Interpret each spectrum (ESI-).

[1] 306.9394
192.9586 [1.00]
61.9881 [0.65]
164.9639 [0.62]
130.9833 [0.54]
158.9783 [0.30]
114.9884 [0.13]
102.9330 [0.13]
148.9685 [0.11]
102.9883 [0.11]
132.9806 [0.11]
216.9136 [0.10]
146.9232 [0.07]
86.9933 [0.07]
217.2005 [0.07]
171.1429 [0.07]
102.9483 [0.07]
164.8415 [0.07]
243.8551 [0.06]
Reads as inorganic or metal-containing ion. Estimated probability 0.65. Observed at 33 s. Collision energy 35.

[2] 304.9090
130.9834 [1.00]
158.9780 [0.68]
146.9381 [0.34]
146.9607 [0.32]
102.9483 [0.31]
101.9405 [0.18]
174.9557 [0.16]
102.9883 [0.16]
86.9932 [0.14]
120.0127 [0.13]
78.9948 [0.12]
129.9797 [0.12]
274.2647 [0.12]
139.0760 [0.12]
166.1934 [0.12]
Reads as inorganic or metal-containing ion. Estimated probability 0.80. Observed at 33 s. Collision energy 35.

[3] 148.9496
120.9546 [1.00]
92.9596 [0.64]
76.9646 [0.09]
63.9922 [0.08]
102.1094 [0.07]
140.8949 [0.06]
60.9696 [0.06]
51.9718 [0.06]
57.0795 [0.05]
Reads as inorganic or metal-containing ion. Estimated probability 0.80. Observed at 33 s. Collision energy 35.

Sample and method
Sample origin: Vibrio cholerae
MS platform: Thermo Fusion Orbitrap
Strain: N16961 background
Material: bacterial cells
Method: rp neg
Sample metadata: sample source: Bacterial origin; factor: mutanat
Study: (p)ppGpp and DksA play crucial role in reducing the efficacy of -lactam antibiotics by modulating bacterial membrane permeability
